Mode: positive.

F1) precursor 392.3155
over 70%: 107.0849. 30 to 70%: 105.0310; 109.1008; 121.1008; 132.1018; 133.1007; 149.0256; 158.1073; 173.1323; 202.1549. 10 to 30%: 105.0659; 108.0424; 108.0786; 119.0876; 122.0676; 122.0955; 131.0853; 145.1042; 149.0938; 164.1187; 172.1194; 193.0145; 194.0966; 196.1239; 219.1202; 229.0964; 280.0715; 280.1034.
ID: Ion formula probably C24H42NO3+. It comes off at 13.7 min.
Assigned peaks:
- 107.0849 = C8H11+
- 109.1008 = C8H13+
- 122.0955 = C8H12N+
- 131.0853 = C10H11+
- 132.1018 = C6H14NO2+
- 158.1073 = C12H14+•
- 164.1187 = C11H16O+•
- 173.1323 = C13H17+
- 196.1239 = C15H16+•

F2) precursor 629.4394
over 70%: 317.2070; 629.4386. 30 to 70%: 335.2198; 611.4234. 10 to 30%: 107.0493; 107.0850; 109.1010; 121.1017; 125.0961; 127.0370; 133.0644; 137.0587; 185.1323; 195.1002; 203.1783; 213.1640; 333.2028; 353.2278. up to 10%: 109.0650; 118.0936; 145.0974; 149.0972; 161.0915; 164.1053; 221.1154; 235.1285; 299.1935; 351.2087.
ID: Ion formula probably C38H61O7+. It comes off at 13.8 min.

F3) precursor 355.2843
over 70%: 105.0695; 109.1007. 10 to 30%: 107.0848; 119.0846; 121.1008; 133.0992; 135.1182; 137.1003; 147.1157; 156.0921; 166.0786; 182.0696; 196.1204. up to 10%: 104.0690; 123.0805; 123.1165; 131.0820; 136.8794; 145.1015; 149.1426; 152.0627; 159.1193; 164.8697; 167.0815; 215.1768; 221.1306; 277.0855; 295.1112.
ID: Ion formula probably C21H39O4+. It comes off at 13.8 min.
Assigned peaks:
- 105.0695 = C8H9+
- 107.0848 = C8H11+
- 109.1007 = C8H13+
- 119.0846 = C9H11+
- 147.1157 = C11H15+
- 156.0921 = C12H12+•

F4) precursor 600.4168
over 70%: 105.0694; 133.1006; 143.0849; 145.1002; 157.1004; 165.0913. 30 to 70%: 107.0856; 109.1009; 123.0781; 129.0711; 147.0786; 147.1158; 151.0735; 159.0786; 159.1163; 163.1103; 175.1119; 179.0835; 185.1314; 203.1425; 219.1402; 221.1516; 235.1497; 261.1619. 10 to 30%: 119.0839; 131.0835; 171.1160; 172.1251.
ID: Small ions: 171.1160 C13H15+, 159.1163 C12H15+, 157.1004 C12H13+, 147.1158 C11H15+, 145.1002 C11H13+, 143.0849 C11H11+, 109.1009 C8H13+, 107.0856 C8H11+, 105.0694 C8H9+. Formula: undetermined. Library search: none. It comes off at 14.0 min.

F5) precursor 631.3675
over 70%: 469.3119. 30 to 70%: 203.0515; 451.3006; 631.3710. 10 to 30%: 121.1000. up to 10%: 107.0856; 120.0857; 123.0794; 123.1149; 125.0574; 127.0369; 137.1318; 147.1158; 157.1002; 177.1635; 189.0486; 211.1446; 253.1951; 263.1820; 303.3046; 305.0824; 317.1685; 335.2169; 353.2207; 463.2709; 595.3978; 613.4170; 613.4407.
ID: Ion formula probably C32H55O12+. It comes off at 13.8 min.
Assigned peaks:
- 107.0856 = C8H11+
- 123.0794 = C8H11O+
- 137.1318 = C10H17+
- 147.1158 = C11H15+
- 157.1002 = C12H13+
- 177.1635 = C13H21+
- 469.3119 = C26H45O7+
- 631.3710 = C32H55O12+ (precursor)

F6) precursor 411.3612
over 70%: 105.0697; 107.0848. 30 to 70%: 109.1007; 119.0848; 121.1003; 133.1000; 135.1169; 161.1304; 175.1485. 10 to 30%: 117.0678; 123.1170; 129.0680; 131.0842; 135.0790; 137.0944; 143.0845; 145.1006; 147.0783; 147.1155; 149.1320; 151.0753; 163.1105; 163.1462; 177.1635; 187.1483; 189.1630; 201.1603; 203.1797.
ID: Ion formula probably C29H47O+. It comes off at 13.8 min.
Assigned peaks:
- 105.0697 = C8H9+
- 107.0848 = C8H11+
- 109.1007 = C8H13+
- 119.0848 = C9H11+
- 123.1170 = C9H15+
- 131.0842 = C10H11+
- 135.0790 = C9H11O+
- 135.1169 = C10H15+
- 143.0845 = C11H11+
- 145.1006 = C11H13+
- 147.1155 = C11H15+
- 149.1320 = C11H17+
- 163.1105 = C11H15O+
- 177.1635 = C13H21+
- 189.1630 = C14H21+

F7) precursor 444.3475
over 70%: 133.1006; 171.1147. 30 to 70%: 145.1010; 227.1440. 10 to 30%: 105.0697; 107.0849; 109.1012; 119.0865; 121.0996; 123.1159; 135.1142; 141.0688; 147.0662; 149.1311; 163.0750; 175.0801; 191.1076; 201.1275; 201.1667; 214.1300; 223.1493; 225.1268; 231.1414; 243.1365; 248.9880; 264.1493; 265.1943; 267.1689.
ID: Small ions: 149.1311 C11H17+, 147.0662 C7H7N4+, 145.1010 C11H13+, 141.0688 C11H9+, 123.1159 C9H15+, 109.1012 C8H13+, 107.0849 C8H11+, 105.0697 C8H9+. Formula: undetermined. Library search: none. It comes off at 13.7 min.

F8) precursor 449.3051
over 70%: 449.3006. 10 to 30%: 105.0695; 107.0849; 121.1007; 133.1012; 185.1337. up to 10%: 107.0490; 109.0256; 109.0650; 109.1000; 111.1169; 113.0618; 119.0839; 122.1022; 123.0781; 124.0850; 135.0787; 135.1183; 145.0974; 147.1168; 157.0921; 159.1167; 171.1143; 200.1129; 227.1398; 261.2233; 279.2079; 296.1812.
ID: Small ions: 107.0849 C8H11+, 107.0490 C7H7O+, 105.0695 C8H9+. Formula: undetermined. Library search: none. It comes off at 13.7 min.

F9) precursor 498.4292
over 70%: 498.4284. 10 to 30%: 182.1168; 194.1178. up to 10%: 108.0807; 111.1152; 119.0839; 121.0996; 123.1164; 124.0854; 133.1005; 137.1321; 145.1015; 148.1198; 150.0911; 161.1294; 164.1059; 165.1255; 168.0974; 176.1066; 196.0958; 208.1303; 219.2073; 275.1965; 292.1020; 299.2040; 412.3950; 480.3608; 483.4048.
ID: Small ions: 164.1059 C10H14NO+, 150.0911 C9H12NO+, 137.1321 C10H17+, 123.1164 C9H15+, 108.0807 C7H10N+. Formula: undetermined. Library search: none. It comes off at 13.8 min.

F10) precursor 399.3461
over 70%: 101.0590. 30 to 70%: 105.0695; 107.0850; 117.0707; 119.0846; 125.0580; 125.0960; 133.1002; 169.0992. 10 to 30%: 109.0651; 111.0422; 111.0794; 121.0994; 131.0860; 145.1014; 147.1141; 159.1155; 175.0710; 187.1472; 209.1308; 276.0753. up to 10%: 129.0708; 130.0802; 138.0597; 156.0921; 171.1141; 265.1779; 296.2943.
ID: Ion formula probably C24H47O4+. It comes off at 14.0 min.
Assigned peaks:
- 101.0590 = C5H9O2+
- 105.0695 = C8H9+
- 107.0850 = C8H11+
- 109.0651 = C7H9O+
- 111.0794 = C7H11O+
- 119.0846 = C9H11+
- 125.0960 = C8H13O+
- 145.1014 = C11H13+
- 159.1155 = C12H15+
- 187.1472 = C14H19+

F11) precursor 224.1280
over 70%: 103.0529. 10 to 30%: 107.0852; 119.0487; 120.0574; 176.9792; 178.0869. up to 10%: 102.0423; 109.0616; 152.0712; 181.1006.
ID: Mass differences fit C2H6O to 178.0869. Small ions: 107.0852 C8H11+. Formula: undetermined. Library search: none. It comes off at 13.7 min.

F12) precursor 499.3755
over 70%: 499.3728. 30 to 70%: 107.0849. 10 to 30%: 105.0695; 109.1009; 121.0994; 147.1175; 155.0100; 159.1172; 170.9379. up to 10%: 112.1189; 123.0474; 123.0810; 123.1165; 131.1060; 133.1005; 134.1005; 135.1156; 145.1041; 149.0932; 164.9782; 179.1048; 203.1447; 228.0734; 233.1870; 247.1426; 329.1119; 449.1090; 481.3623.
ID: Small ions: 135.1156 C10H15+, 131.1060 C7H15O2+, 123.1165 C9H15+, 109.1009 C8H13+, 107.0849 C8H11+, 105.0695 C8H9+. Formula: undetermined. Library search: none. It comes off at 13.7 min.

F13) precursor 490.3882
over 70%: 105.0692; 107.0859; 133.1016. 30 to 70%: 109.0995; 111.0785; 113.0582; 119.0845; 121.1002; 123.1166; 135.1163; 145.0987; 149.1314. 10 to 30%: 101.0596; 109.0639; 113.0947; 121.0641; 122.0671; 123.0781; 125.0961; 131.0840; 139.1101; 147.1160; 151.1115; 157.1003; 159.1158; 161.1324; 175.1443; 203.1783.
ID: Ion formula probably C30H52NO4+. It comes off at 14.0 min.
Assigned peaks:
- 101.0596 = C5H9O2+
- 105.0692 = C8H9+
- 107.0859 = C8H11+
- 109.0639 = C7H9O+
- 113.0582 = C6H9O2+
- 113.0947 = C7H13O+
- 119.0845 = C9H11+
- 121.0641 = C8H9O+
- 123.1166 = C9H15+
- 125.0961 = C8H13O+
- 131.0840 = C10H11+
- 135.1163 = C10H15+
- 139.1101 = C9H15O+
- 147.1160 = C11H15+
- 149.1314 = C11H17+
- 151.1115 = C10H15O+
- 157.1003 = C12H13+
- 159.1158 = C12H15+
- 161.1324 = C12H17+
- 203.1783 = C15H23+

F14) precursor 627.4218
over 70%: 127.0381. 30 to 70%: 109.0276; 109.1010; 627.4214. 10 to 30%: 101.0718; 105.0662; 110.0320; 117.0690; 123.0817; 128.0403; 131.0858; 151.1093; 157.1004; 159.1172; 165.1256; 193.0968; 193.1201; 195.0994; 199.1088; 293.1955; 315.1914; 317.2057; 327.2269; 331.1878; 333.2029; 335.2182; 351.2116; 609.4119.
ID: Small ions: 157.1004 C12H13+, 127.0381 C6H7O3+, 117.0690 C9H9+, 109.1010 C8H13+, 109.0276 C6H5O2+. Formula: undetermined. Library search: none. It comes off at 13.7 min.

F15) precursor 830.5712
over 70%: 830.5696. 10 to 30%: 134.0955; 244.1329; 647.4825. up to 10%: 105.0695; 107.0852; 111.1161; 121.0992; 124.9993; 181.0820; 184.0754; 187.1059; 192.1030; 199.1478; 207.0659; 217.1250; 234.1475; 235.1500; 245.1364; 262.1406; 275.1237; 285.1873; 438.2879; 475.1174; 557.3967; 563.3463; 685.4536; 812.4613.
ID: Small ions: 134.0955 C9H12N+, 111.1161 C8H15+, 107.0852 C8H11+, 105.0695 C8H9+. Formula: undetermined. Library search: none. It comes off at 13.9 min.

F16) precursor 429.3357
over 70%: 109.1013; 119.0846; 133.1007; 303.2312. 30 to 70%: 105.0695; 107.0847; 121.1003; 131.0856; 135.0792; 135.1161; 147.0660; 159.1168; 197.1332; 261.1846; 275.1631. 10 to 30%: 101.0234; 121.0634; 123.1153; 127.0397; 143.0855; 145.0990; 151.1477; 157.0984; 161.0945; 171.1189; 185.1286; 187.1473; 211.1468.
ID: Ion formula probably C28H45O3+. It comes off at 13.7 min.
Assigned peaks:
- 101.0234 = C4H5O3+
- 105.0695 = C8H9+
- 107.0847 = C8H11+
- 109.1013 = C8H13+
- 119.0846 = C9H11+
- 121.0634 = C8H9O+
- 123.1153 = C9H15+
- 131.0856 = C10H11+
- 135.0792 = C9H11O+
- 135.1161 = C10H15+
- 143.0855 = C11H11+
- 151.1477 = C11H19+
- 159.1168 = C12H15+
- 161.0945 = C11H13O+
- 187.1473 = C14H19+
- 211.1468 = C16H19+
- 261.1846 = C17H25O2+
- 275.1631 = C17H23O3+
- 303.2312 = C20H31O2+

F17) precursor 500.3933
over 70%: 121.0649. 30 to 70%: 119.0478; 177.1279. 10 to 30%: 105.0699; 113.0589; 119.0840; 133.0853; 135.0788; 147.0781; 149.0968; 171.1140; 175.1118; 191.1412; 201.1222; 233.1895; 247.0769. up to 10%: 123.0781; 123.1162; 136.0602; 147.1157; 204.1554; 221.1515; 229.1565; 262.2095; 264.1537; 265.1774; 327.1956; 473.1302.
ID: Small ions: 147.1157 C11H15+, 123.1162 C9H15+, 113.0589 C6H9O2+, 105.0699 C8H9+. Formula: undetermined. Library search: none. It comes off at 14.0 min.

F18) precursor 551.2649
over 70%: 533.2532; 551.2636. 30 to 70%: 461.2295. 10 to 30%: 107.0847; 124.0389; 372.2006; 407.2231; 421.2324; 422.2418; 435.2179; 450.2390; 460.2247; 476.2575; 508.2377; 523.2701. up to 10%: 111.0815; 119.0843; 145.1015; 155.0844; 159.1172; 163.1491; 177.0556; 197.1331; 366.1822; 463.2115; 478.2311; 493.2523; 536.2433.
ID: Mass differences fit H2O to 533.2532, CO to 523.2701. Small ions: 155.0844 C12H11+, 124.0389 C6H6NO2+, 107.0847 C8H11+. Formula: undetermined. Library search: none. It comes off at 14.0 min.

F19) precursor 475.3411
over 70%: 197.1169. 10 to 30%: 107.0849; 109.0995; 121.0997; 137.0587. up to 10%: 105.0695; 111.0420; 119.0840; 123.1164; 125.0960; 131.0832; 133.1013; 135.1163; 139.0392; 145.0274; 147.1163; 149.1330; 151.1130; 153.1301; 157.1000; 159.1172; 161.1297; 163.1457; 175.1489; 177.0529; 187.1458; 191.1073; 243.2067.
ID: Ion formula probably C29H47O5+. It comes off at 14.0 min.
Assigned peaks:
- 107.0849 = C8H11+
- 119.0840 = C9H11+
- 123.1164 = C9H15+
- 137.0587 = C8H9O2+
- 145.0274 = C9H5O2+
- 147.1163 = C11H15+
- 177.0529 = C10H9O3+
- 197.1169 = C11H17O3+

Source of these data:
Organism: Oldenlandia diffusa
Acquired on: 6545 Q-TOF LC/MS
Preparation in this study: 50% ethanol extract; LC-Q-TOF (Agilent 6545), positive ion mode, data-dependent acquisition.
Sample metadata: extract: 50% ethanol; material: herbal medicine (traditional Chinese medicine) extract
Data set: TCM BHSSC 50% EtOH extract Positive ion data
Tags: TCM, 50% EtOH extract
